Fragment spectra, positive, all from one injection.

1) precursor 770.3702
Strong (above 30% of base peak): 70.0654 [C4H8N+] / 86.0965 [C5H12N+] / 120.0807 [C8H10N+] / 318.1660. Medium (10-30%): 72.0810 [C4H10N+] / 171.1128 [C8H15N2O2+] / 183.1495 [C10H19N2O+] / 199.1077 [C9H15N2O3+] / 219.1131 [C12H15N2O2+] / 231.0974 [C9H15N2O5+] / 288.1334 [C15H18N3O3+]. Weak (below 10%): 84.0446 / 84.0810 [C5H10N+] / 101.0708 [C4H9N2O+] / 110.0711 [C5H8N3+] / 129.1021 / 136.0756 / 147.1126 / 173.1284 / 185.0918 [C8H13N2O3+] / 187.1079 [C8H15N2O3+] / 191.1177 [C11H15N2O+] / 201.1230 [C9H17N2O3+] / 203.1032 / 207.1126 [C11H15N2O2+] / 211.1437 [C11H19N2O2+] / 217.1337 / 221.1138 / 227.1022 / 229.1548 [C11H21N2O3+] / 244.1654 [C11H22N3O3+] / 282.1451 / 300.1548 [C13H22N3O5+] / 300.1914 [C14H26N3O4+] / 306.1444 [C15H20N3O4+] / 326.1701.
Call: Ion formula probably C37H52N7O11+. Class: Carboxylic acids and derivatives. It comes off at 2.9 min.

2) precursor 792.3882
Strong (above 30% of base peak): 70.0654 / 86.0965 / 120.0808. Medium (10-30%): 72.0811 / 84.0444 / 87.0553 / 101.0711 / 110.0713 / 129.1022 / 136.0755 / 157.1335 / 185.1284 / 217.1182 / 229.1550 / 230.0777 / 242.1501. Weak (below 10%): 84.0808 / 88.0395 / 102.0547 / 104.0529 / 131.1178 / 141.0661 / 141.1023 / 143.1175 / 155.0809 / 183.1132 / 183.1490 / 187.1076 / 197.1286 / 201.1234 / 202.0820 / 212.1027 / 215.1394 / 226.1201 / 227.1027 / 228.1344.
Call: Fragments with one fitting formula: 157.1335 C8H17N2O+, 141.0661 C6H9N2O2+, 136.0755 C8H10NO+, 120.0808 C8H10N+, 110.0713 C5H8N3+, 101.0711 C4H9N2O+, 87.0553 C3H7N2O+, 86.0965 C5H12N+, 84.0444 C4H6NO+, 72.0811 C4H10N+, 70.0654 C4H8N+. It comes off at 2.9 min.

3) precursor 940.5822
Strong (above 30% of base peak): 84.0809 [C5H10N+] / 86.0965 [C5H12N+] / 129.1023. Medium (10-30%): 70.0655 [C4H8N+] / 197.1645 [C11H21N2O+] / 215.1391 [C10H19N2O3+]. Weak (below 10%): 72.0811 [C4H10N+] / 120.0808 [C8H10N+] / 141.1026 [C7H13N2O+] / 143.1180 [C7H15N2O+] / 155.1178 / 155.1542 / 169.0966 [C8H13N2O2+] / 169.1692 [C10H21N2+] / 171.1129 [C8H15N2O2+] / 183.1488 [C10H19N2O+] / 214.1913 [C11H24N3O+] / 228.1344 [C10H18N3O3+] / 229.1553 / 255.1092 / 313.2232 / 368.1924 / 467.2621.
Call: Ion formula probably C43H78N11O12+. It comes off at 3.0 min.

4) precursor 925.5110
Strong (above 30% of base peak): 70.0654 [C4H8N+] / 72.0810 [C4H10N+] / 86.0965 [C5H12N+] / 147.0764 [C5H11N2O3+] / 212.1030 [C9H14N3O3+] / 471.2568. Medium (10-30%): 120.0809 [C8H10N+] / 129.1022 / 130.0502 [C5H8NO3+] / 167.0816 / 184.1082 [C8H14N3O2+] / 186.0877 [C7H12N3O3+] / 214.1184 [C9H16N3O3+] / 225.0994 / 243.1091 / 260.1607 / 280.1651 [C14H22N3O3+] / 296.1718 / 297.1544 / 324.1668 / 325.1873 / 342.1784. Weak (below 10%): 84.0444 [C4H6NO+] / 87.0554 [C3H7N2O+] / 101.0710 [C4H9N2O+] / 173.1284 [C8H17N2O2+] / 200.1395 [C9H18N3O2+] / 201.1232 / 213.0870 / 215.1396 [C10H19N2O3+] / 226.0828 / 228.1341 / 229.1549 [C11H21N2O3+] / 242.1504 [C11H20N3O3+] / 325.1497 / 454.2277.
Call: Ion formula probably C40H77N8O12S2+. This ion alone may not settle the call. It comes off at 3.0 min.

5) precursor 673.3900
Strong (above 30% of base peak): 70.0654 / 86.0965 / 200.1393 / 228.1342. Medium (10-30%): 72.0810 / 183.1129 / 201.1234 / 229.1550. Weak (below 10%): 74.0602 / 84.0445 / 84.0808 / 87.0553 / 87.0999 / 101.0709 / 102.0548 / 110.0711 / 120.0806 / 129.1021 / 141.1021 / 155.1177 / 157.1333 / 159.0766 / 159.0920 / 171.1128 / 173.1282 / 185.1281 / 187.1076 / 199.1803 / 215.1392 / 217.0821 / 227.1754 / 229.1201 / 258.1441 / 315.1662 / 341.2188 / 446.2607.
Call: Fragments with one fitting formula: 171.1128 C8H15N2O2+, 159.0766 C6H11N2O3+, 155.1177 C8H15N2O+, 141.1021 C7H13N2O+, 120.0806 C8H10N+, 110.0711 C5H8N3+, 102.0548 C4H8NO2+, 101.0709 C4H9N2O+, 87.0553 C3H7N2O+, 86.0965 C5H12N+, 84.0808 C5H10N+, 84.0445 C4H6NO+, 72.0810 C4H10N+, 70.0654 C4H8N+. It comes off at 3.0 min.

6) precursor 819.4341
Strong (above 30% of base peak): 70.0654 [C4H8N+] / 86.0965 [C5H12N+]. Medium (10-30%): 72.0810 [C4H10N+] / 102.0548 [C4H8NO2+] / 110.0712 [C5H8N3+] / 120.0806 [C8H10N+] / 129.1021 / 201.1232 [C9H17N2O3+] / 229.1551 [C11H21N2O3+] / 245.1130 / 321.1884 / 463.2601 / 489.2774 / 515.2587 / 561.2631 / 645.3720 / 819.4360 [C35H60N10NaO11+ precursor]. Weak (below 10%): 71.0687 / 84.0445 [C4H6NO+] / 84.0808 [C5H10N+] / 101.0708 [C4H9N2O+] / 136.0756 [C8H10NO+] / 155.0806 [C7H11N2O2+] / 171.1121 / 173.1278 / 183.1492 [C10H19N2O+] / 199.1080 [C9H15N2O3+] / 199.1804 / 208.1062 / 213.1228 / 215.1392 [C10H19N2O3+] / 226.1189 [C10H16N3O3+] / 319.1726 / 532.2851 / 560.2812 / 578.2921.
Call: C35H60N10NaO11+; most likely C35H60N10O11 as [M+Na]+. No structure assigned. This ion alone may not settle the call. It comes off at 3.0 min.

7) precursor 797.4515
Strong (above 30% of base peak): 70.0654 [C4H8N+] / 72.0810 [C4H10N+] / 86.0965 [C5H12N+] / 212.1029 [C9H14N3O3+] / 471.2559. Medium (10-30%): 147.0763 [C5H11N2O3+] / 167.0815 [C8H11N2O2+] / 184.1078 [C8H14N3O2+] / 214.1185 [C9H16N3O3+] / 260.1603 [C11H22N3O4+] / 325.1867. Weak (below 10%): 87.0553 [C3H7N2O+] / 101.0710 / 110.0712 / 115.0866 / 120.0809 / 125.0710 / 130.0498 [C5H8NO3+] / 169.0968 / 183.1127 [C9H15N2O2+] / 183.1493 / 186.1236 [C8H16N3O2+] / 195.0762 / 200.1392 [C9H18N3O2+] / 213.0866 / 213.1058 / 228.1345 [C10H18N3O3+] / 229.1299 / 280.1648 [C14H22N3O3+] / 283.1758 / 297.1906 / 299.2070 / 309.1190 / 327.2027 / 454.2285 / 472.2586.
Call: C35H61N10O11+; most likely C35H60N10O11 as [M+H]+. No structure assigned. Class: Polypeptides. It comes off at 3.0 min.

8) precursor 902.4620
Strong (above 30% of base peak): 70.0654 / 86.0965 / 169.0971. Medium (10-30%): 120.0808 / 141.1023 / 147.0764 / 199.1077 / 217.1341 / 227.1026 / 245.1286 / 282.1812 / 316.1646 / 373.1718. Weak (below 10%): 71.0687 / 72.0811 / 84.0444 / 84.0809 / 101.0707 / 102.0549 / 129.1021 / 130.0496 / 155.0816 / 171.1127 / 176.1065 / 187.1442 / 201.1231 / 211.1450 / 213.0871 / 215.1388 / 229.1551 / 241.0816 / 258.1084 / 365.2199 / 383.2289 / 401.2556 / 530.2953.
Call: Fragments with one fitting formula: 169.0971 C8H13N2O2+, 155.0816 C7H11N2O2+, 147.0764 C5H11N2O3+, 141.1023 C7H13N2O+, 130.0496 C5H8NO3+, 120.0808 C8H10N+, 102.0549 C4H8NO2+, 86.0965 C5H12N+, 84.0809 C5H10N+, 84.0444 C4H6NO+, 72.0811 C4H10N+, 70.0654 C4H8N+. It comes off at 3.0 min.

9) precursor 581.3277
Strong (above 30% of base peak): 70.0654 [C4H8N+] / 86.0965 [C5H12N+] / 120.0807 [C8H10N+] / 355.1592 / 581.3265 [C27H45N6O8+ precursor]. Medium (10-30%): 72.0810 [C4H10N+] / 84.0445 [C4H6NO+] / 84.0809 [C5H10N+] / 102.0549 [C4H8NO2+] / 104.0528 / 110.0713 [C5H8N3+] / 129.1021 / 143.1181 [C7H15N2O+] / 468.2439 [C21H34N5O7+ (loss of C6H11NO)]. Weak (below 10%): 56.0499 [C3H6N+] / 74.0602 [C3H8NO+] / 87.0553 [C3H7N2O+] / 87.0999 / 116.0707 [C5H10NO2+] / 121.0843 / 130.0652 [C9H8N+] / 136.0758 [C8H10NO+] / 155.0813 [C7H11N2O2+] / 159.0916 [C10H11N2+] / 169.0971 [C8H13N2O2+] / 171.1128 [C8H15N2O2+] / 173.1284 [C8H17N2O2+] / 183.1493 [C10H19N2O+] / 201.1237 [C9H17N2O3+] / 215.1389 [C10H19N2O3+] / 229.1556 [C11H21N2O3+] / 261.0906 [C18H13O2+] / 268.1262 / 309.1533 / 337.1489 / 422.2354.
Call: Ion formula probably C27H45N6O8+. This ion alone may not settle the call. It comes off at 3.0 min.

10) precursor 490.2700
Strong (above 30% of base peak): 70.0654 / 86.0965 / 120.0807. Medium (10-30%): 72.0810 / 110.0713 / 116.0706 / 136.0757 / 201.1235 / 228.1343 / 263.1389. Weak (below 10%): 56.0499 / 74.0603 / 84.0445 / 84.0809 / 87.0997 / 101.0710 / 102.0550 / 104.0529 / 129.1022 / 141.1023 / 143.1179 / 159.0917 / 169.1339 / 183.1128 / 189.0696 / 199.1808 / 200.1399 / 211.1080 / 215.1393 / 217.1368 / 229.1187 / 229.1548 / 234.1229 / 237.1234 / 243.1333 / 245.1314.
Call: Fragments with one fitting formula: 159.0917 C10H11N2+, 143.1179 C7H15N2O+, 136.0757 C8H10NO+, 120.0807 C8H10N+, 116.0706 C5H10NO2+, 110.0713 C5H8N3+, 86.0965 C5H12N+, 84.0809 C5H10N+, 84.0445 C4H6NO+, 74.0603 C3H8NO+, 72.0810 C4H10N+, 70.0654 C4H8N+, 56.0499 C3H6N+. Candidate ion formulas, none certain: C29H36N3O4+ 0.40. It comes off at 3.0 min.

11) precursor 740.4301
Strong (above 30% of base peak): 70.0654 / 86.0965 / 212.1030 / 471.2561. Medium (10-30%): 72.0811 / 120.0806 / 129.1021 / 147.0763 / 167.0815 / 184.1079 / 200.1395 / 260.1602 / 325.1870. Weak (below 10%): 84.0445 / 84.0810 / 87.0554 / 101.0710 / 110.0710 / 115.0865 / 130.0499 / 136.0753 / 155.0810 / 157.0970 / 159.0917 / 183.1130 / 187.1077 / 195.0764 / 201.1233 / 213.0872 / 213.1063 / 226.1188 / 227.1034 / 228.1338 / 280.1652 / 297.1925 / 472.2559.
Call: Fragments with one fitting formula: 167.0815 C8H11N2O2+, 157.0970 C7H13N2O2+, 147.0763 C5H11N2O3+, 130.0499 C5H8NO3+, 120.0806 C8H10N+, 110.0710 C5H8N3+, 87.0554 C3H7N2O+, 86.0965 C5H12N+, 84.0445 C4H6NO+, 72.0811 C4H10N+, 70.0654 C4H8N+. It comes off at 3.0 min.

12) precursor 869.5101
Strong (above 30% of base peak): 70.0654 [C4H8N+] / 86.0965 [C5H12N+] / 169.1336 [C9H17N2O+]. Medium (10-30%): 72.0810 [C4H10N+] / 120.0809 [C8H10N+] / 143.1176 [C7H15N2O+] / 171.1127 [C8H15N2O2+] / 183.1130 [C9H15N2O2+] / 197.1285 [C10H17N2O2+] / 199.1079 [C9H15N2O3+] / 209.1281 [C11H17N2O2+] / 217.1188 / 227.1025 [C10H15N2O4+] / 228.1345 [C10H18N3O3+] / 240.1342 [C11H18N3O3+] / 255.1081 / 272.1601 [C12H22N3O4+] / 282.1820 [C14H24N3O3+] / 467.2618 / 580.3474. Weak (below 10%): 102.0550 [C4H8NO2+] / 136.0758 [C8H10NO+] / 155.0816 [C7H11N2O2+] / 155.1180 [C8H15N2O+] / 185.1650 [C10H21N2O+] / 200.1399 [C9H18N3O2+] / 201.1235 [C9H17N2O3+] / 229.1547 [C11H21N2O3+] / 254.1500 [C12H20N3O3+] / 311.1720 / 313.2222 / 340.1989 [C15H26N5O4+] / 354.1778 [C15H24N5O5+] / 368.1924 / 371.2295 / 485.2715 [C21H37N6O7+].
Call: Ion formula probably C44H69N8O10+. This ion alone may not settle the call. It comes off at 3.0 min.

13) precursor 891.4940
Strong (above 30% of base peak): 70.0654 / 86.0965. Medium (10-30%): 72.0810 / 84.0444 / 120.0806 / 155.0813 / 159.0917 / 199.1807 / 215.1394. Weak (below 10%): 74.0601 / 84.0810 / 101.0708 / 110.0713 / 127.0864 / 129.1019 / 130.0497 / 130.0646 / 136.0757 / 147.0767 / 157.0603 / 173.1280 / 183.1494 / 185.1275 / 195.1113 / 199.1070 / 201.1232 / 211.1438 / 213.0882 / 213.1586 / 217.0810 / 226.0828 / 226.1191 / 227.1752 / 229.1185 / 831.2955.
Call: Fragments with one fitting formula: 159.0917 C10H11N2+, 155.0813 C7H11N2O2+, 136.0757 C8H10NO+, 120.0806 C8H10N+, 86.0965 C5H12N+, 84.0810 C5H10N+, 84.0444 C4H6NO+, 72.0810 C4H10N+, 70.0654 C4H8N+. It comes off at 3.0 min.

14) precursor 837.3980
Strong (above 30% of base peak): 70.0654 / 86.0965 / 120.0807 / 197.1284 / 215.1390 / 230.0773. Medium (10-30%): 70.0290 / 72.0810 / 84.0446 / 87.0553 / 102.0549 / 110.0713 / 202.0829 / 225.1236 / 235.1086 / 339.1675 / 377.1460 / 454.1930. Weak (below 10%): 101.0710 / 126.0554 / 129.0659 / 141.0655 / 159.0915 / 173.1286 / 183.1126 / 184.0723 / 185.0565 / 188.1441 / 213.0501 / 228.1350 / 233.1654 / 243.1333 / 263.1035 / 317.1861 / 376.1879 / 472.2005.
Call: Fragments with one fitting formula: 159.0915 C10H11N2+, 120.0807 C8H10N+, 110.0713 C5H8N3+, 102.0549 C4H8NO2+, 87.0553 C3H7N2O+, 86.0965 C5H12N+, 84.0446 C4H6NO+, 72.0810 C4H10N+, 70.0654 C4H8N+, 70.0290 C3H4NO+. It comes off at 3.0 min.

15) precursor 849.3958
Strong (above 30% of base peak): 70.0655 [C4H8N+] / 86.0965 [C5H12N+] / 110.0713 [C5H8N3+] / 120.0806 [C8H10N+]. Medium (10-30%): 72.0810 [C4H10N+] / 104.0527 / 113.0711 [C5H9N2O+] / 143.1181 [C7H15N2O+] / 171.1130 [C8H15N2O2+] / 189.0695 [C15H9+] / 257.1389. Weak (below 10%): 84.0446 [C4H6NO+] / 84.0808 / 101.0710 [C4H9N2O+] / 102.0552 [C4H8NO2+] / 129.1022 / 136.0760 [C8H10NO+] / 161.0743 / 166.0603 / 187.0714 / 197.1286 [C10H17N2O2+] / 199.1807 [C11H23N2O+] / 201.0859 / 201.1234 [C9H17N2O3+] / 212.1190 / 213.0866 / 215.1394 [C10H19N2O3+] / 227.1752 / 229.1174 / 229.1368 / 235.1194 / 243.1342 / 246.0912 / 259.0917 / 285.1335 / 300.1545.
Call: Ion formula probably C36H58N8NaO14+. This ion alone may not settle the call. It comes off at 3.0 min.

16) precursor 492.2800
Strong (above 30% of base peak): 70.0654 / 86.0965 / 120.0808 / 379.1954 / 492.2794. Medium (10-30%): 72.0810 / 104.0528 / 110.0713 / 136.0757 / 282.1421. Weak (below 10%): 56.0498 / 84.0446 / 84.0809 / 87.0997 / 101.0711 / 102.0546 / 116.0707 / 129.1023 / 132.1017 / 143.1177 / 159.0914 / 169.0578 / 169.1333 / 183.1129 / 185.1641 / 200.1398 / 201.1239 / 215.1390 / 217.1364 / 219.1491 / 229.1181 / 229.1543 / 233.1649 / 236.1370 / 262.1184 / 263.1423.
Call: Fragments with one fitting formula: 169.1333 C9H17N2O+, 159.0914 C10H11N2+, 136.0757 C8H10NO+, 120.0808 C8H10N+, 116.0707 C5H10NO2+, 110.0713 C5H8N3+, 86.0965 C5H12N+, 84.0809 C5H10N+, 84.0446 C4H6NO+, 72.0810 C4H10N+, 70.0654 C4H8N+. It comes off at 3.0 min.

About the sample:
Sample origin: Mus musculus
Mass spectrometer: Q Exactive
Extract: methanol-water (1:1)
Material: duodenum
Method: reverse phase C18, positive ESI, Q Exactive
Dataset: ABX 3D Mouse Plates 1-16
